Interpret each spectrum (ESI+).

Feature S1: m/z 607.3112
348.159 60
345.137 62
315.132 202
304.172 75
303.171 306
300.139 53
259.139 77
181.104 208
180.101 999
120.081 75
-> Likely formula C33H42N4O7 ([M+H]+, ion C33H43N4O7+). This scan alone may not settle the call. RT = 5.5 min.
Peaks:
  120.081 C8H10N+
  180.101 C10H14NO2+
  259.139 C10H19N4O4+
  303.171 C20H21N3+•
  315.132 C17H19N2O4+
  348.159 C22H22NO3+

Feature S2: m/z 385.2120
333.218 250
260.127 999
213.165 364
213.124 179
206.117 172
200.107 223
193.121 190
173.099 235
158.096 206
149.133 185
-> Tentative composition C22H29N2O4+. RT = 5.8 min

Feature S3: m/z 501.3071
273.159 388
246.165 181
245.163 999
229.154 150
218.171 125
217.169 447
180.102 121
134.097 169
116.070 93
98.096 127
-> Low-mass fragments fit 116.070 C5H10NO2+, 98.096 C6H12N+. Formula: undetermined. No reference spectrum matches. RT = 5.5 min

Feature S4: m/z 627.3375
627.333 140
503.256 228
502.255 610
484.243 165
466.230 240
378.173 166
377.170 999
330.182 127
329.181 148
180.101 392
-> Tentative composition C33H47N4O8+. This scan alone may not settle the call. RT = 5.8 min.
Peaks:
  180.101 C10H14NO2+
  329.181 C14H25N4O5+
  330.182 C21H22N4+•
  377.170 C19H25N2O6+
  466.230 C26H32N3O5+
  484.243 C26H34N3O6+
  502.255 C31H36NO5+
  627.333 C33H47N4O8+ (precursor)

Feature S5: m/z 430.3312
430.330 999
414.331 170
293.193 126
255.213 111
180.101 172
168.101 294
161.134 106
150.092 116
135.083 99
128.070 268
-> The ion is C27H44NO3+. RT = 5.5 min

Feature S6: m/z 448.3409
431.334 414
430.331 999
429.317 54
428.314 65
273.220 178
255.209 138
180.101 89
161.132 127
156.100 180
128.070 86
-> The ion is C27H46NO4+. RT = 5.7 min

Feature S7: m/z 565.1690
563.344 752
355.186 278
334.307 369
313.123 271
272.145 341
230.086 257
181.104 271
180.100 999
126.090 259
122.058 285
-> Tentative composition C30H29O11+. Another ion of the same compound would help confirm this. Much of the strong signal is not assigned to this ion. RT = 5.6 min

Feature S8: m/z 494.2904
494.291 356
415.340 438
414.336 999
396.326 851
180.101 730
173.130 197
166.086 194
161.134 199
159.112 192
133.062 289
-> Tentative composition C25H45NNaO5S+. RT = 5.6 min

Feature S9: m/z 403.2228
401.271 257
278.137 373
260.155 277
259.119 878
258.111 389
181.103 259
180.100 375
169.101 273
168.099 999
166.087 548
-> Tentative composition C22H31N2O5+. This scan alone may not settle the call. RT = 5.6 min

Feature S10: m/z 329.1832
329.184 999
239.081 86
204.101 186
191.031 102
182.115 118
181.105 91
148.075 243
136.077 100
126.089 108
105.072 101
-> Low-mass fragments fit 148.075 C9H10NO+. Formula: undetermined. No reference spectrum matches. RT = 5.7 min

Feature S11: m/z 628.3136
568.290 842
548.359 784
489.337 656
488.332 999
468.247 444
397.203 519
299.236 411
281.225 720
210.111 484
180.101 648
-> Mass differences fit C2H4O2 to 568.290. Formula: undetermined. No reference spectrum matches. RT = 5.6 min

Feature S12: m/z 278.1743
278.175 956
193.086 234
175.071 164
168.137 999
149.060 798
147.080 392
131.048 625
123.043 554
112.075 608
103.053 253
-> Likely formula C16H23NO3 ([M+H]+, ion C16H24NO3+). RT = 5.6 min.
Peaks:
  112.075 C6H10NO+
  123.043 C7H7O2+
  131.048 C9H7O+
  147.080 C10H11O+
  149.060 C9H9O2+
  168.137 C10H18NO+
  193.086 C11H13O3+ (loss of C5H11N)
  278.175 C16H24NO3+ (precursor)
Structure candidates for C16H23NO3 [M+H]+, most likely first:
  O=C(CCCCc1ccc(O)c(O)c1)N1CCCCC1 (0.44)
  none of these (0.56)

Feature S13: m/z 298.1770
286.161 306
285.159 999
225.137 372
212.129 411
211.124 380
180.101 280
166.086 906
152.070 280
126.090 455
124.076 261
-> Low-mass fragments fit 152.070 C8H10NO2+, 126.090 C7H12NO+, 124.076 C7H10NO+. Formula: undetermined. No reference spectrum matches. RT = 5.4 min

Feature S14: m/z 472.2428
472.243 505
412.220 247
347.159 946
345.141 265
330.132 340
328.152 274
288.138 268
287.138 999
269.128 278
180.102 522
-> Likely formula C25H33N3O6 ([M+H]+, ion C25H34N3O6+). Class: Tetrapyrroles and derivatives. This scan alone may not settle the call. RT = 5.8 min.
Peaks:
  180.102 C10H14NO2+
  269.128 C16H17N2O2+
  287.138 C16H19N2O3+
  328.152 C19H22NO4+
  330.132 C18H20NO5+
  347.159 C18H23N2O5+
  412.220 C23H30N3O4+ (loss of C2H4O2)
  472.243 C25H34N3O6+ (precursor)

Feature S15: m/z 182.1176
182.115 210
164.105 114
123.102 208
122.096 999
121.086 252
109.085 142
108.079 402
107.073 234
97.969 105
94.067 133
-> The ion is C10H16NO2+. This scan alone may not settle the call. RT = 5.7 min

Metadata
The study covers: Homo sapiens, Rattus norvegicus
Mass spectrometer: maXis
Preparation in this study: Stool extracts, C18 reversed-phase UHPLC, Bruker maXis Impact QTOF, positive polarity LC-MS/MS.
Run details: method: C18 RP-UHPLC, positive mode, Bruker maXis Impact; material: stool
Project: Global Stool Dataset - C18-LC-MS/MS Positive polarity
